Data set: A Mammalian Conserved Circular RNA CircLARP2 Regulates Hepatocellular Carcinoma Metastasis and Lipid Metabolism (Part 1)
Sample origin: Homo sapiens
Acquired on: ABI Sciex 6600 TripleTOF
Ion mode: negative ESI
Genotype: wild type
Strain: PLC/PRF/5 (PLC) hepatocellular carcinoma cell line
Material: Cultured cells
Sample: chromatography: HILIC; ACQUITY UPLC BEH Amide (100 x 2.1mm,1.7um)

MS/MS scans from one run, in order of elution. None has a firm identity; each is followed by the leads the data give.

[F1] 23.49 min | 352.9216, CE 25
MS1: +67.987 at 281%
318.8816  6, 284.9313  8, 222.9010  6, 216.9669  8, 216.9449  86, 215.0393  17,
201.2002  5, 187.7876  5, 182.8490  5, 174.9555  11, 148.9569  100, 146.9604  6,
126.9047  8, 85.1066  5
Likely inorganic or metal-containing ion. Estimated probability 0.80.

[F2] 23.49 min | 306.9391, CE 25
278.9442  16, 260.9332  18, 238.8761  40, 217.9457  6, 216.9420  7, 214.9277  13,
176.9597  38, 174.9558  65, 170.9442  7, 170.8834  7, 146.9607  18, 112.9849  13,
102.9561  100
Likely inorganic or metal-containing ion. Estimated probability 0.80. The spectrum may be mixed.

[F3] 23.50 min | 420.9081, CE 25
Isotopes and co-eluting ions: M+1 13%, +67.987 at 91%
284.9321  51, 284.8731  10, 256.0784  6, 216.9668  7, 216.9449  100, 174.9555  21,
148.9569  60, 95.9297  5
Likely inorganic or metal-containing ion. Estimated probability 0.80.

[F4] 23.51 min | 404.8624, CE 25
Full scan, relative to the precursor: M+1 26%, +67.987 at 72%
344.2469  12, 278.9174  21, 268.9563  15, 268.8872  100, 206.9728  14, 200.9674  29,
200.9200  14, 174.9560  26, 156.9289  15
Likely inorganic or metal-containing ion. Estimated probability 0.80.

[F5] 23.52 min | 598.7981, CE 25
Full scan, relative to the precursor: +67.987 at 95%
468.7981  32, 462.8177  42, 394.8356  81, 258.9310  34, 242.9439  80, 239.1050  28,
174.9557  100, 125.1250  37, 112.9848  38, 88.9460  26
Likely inorganic or metal-containing ion. Estimated probability 0.65.

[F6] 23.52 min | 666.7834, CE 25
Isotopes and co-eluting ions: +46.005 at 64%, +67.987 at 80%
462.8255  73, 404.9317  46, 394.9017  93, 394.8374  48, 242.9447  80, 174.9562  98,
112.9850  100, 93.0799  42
Likely inorganic or metal-containing ion. Estimated probability 0.80.

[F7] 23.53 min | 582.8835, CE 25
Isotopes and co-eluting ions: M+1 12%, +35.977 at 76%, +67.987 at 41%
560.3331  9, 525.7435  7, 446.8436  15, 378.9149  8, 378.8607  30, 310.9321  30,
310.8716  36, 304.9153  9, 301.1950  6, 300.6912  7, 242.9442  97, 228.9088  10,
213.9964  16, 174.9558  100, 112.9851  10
Likely inorganic or metal-containing ion. Estimated probability 0.80.

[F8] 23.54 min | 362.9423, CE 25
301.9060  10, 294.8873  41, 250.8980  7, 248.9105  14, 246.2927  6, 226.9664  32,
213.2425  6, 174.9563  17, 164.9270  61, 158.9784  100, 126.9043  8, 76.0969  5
Likely inorganic or metal-containing ion. Estimated probability 0.80. The spectrum may be mixed.

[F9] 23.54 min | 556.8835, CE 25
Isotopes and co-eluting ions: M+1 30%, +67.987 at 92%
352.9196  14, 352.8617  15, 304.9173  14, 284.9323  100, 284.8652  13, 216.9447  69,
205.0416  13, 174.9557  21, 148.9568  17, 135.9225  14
Likely inorganic or metal-containing ion. Estimated probability 0.80.

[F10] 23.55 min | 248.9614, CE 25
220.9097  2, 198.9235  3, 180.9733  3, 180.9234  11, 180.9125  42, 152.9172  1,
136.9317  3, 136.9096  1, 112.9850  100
Likely inorganic or metal-containing ion. This scan alone may not settle the call. Estimated probability 0.78. The spectrum may be mixed.

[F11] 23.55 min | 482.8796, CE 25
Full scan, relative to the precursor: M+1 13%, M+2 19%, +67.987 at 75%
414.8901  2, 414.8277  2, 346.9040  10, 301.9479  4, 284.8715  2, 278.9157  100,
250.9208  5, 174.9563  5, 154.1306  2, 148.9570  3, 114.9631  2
Likely inorganic or metal-containing ion. Estimated probability 0.80.

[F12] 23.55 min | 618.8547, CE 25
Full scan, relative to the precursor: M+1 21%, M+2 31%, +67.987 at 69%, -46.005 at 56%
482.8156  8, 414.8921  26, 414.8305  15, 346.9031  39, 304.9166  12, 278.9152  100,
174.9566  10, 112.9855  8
Likely inorganic or metal-containing ion. Estimated probability 0.80.

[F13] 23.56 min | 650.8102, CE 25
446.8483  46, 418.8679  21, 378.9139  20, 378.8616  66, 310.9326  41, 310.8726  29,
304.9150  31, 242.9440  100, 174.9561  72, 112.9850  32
Likely inorganic or metal-containing ion. Estimated probability 0.80. The spectrum may be mixed.

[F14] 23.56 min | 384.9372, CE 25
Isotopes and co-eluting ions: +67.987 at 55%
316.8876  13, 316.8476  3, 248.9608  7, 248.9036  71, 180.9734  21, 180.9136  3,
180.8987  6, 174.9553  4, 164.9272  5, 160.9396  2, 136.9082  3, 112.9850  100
Likely inorganic or metal-containing ion. Estimated probability 0.80.

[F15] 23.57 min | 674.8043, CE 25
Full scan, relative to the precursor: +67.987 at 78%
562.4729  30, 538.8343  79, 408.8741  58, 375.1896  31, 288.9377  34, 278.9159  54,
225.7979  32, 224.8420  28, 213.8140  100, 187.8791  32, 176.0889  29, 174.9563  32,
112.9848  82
Likely inorganic or metal-containing ion. Estimated probability 0.65.

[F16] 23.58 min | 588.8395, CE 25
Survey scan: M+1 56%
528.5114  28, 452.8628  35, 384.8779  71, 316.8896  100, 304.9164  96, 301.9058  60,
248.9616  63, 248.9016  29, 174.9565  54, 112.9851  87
Likely inorganic or metal-containing ion. Estimated probability 0.80.

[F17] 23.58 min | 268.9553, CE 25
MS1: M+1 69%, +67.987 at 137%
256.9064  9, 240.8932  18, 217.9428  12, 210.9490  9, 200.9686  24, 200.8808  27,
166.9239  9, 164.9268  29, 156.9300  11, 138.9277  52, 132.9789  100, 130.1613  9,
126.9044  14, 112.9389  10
Likely inorganic or metal-containing ion. Estimated probability 0.80.

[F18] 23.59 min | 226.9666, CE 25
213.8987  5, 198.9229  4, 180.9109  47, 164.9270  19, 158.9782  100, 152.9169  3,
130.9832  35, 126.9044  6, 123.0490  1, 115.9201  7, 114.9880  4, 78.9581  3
Likely inorganic or metal-containing ion. Estimated probability 0.80. The spectrum may be mixed.

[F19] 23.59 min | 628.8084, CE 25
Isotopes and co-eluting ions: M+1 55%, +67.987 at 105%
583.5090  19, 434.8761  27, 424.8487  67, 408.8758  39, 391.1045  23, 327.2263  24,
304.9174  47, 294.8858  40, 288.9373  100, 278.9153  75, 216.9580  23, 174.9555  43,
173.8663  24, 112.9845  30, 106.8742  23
Likely inorganic or metal-containing ion. Estimated probability 0.80.

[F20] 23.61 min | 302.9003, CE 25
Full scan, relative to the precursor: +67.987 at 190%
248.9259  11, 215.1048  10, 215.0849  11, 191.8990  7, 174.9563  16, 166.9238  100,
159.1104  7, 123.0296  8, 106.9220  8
Likely inorganic or metal-containing ion. Estimated probability 0.80.

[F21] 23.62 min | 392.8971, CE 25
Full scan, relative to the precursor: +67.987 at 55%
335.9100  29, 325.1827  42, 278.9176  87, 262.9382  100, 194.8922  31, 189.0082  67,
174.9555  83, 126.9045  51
Likely inorganic or metal-containing ion. Estimated probability 0.80.

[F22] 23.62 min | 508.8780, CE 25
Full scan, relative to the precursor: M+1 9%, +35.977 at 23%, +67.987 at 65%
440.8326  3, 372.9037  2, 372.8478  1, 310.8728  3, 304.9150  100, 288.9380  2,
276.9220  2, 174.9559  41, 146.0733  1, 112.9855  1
Likely inorganic or metal-containing ion. Estimated probability 0.80.
